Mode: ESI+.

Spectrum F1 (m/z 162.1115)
60.0799 <100> <C3H10N+>
85.0480 <8>
102.1529 <27>
103.0640 <97>
Interpretation: Best ion formula, uncertain: C7H16NO3+. A better scan would help confirm this. Observed at 112 s.

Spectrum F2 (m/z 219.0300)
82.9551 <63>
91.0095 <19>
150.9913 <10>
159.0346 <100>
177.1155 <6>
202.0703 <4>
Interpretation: Likely inorganic or metal-containing ion. A better scan would help confirm this. Observed at 105 s.

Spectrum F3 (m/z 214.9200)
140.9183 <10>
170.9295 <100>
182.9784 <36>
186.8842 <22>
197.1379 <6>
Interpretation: Likely inorganic or metal-containing ion. A better scan would help confirm this. Observed at 94 s.

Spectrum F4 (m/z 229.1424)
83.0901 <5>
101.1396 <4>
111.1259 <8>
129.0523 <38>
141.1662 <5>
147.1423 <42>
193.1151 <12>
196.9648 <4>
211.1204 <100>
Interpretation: Ion formula C12H21O4+; adduct and structure open. A better scan would help confirm this. Much of the strong signal is not assigned to this ion. Observed at 7 s.

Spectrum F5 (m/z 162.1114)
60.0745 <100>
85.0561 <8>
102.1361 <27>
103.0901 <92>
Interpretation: Best ion formula, uncertain: C7H16NO3+. A better scan would help confirm this. Much of the strong signal is not assigned to this ion. Observed at 111 s.

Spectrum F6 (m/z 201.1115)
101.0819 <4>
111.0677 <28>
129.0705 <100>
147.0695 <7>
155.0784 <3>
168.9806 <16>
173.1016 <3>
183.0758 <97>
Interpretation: Best ion formula, uncertain: C10H17O4+. A better scan would help confirm this. Much of the strong signal is not assigned to this ion. Observed at 82 s.

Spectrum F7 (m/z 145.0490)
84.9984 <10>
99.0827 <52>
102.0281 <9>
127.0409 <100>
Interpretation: Best ion formula, uncertain: C6H9O4+. Observed at 87 s.

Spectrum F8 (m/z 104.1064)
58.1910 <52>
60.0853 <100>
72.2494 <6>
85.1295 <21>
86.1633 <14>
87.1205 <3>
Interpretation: Ion formula C5H14NO+; adduct and structure open. A better scan would help confirm this. Much of the strong signal is not assigned to this ion. Observed at 113 s.

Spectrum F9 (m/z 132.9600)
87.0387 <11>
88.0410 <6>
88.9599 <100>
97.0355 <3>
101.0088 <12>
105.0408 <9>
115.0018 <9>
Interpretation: Likely inorganic or metal-containing ion. A better scan would help confirm this. Observed at 63 s.

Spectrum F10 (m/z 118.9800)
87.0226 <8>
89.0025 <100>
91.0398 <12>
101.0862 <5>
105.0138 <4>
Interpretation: Likely inorganic or metal-containing ion. A better scan would help confirm this. Observed at 10 s.

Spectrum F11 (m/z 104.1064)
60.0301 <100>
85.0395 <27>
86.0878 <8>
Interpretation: Best ion formula, uncertain: C5H14NO+. Much of the strong signal is not assigned to this ion. Observed at 112 s.

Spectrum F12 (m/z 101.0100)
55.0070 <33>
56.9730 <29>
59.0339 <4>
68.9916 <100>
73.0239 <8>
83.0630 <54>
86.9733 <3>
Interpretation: Likely inorganic or metal-containing ion. A better scan would help confirm this. Observed at 87 s.

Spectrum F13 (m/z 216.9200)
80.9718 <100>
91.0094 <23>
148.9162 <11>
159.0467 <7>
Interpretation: Likely inorganic or metal-containing ion. A better scan would help confirm this. Observed at 108 s.

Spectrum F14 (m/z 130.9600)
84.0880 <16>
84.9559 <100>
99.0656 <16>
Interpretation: Likely inorganic or metal-containing ion. A better scan would help confirm this. Observed at 95 s.

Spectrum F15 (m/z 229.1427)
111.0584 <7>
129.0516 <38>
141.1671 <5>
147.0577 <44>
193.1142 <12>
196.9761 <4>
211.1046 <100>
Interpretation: Ion formula C12H21O4+; adduct and structure open. A better scan would help confirm this. Much of the strong signal is not assigned to this ion. Observed at 54 s.

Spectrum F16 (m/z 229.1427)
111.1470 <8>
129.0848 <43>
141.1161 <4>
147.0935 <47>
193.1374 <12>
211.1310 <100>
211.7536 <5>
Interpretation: Best ion formula, uncertain: C12H21O4+. Much of the strong signal is not assigned to this ion. Observed at 82 s.

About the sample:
Organism or sample type: Homo sapiens
MS platform: LTQ Orbitrap Velos (Thermo Scientific)
This injection: material: maternal plasma
Dataset: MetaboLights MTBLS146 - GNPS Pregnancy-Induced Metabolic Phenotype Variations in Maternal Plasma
Keywords: Homo sapiens
Repository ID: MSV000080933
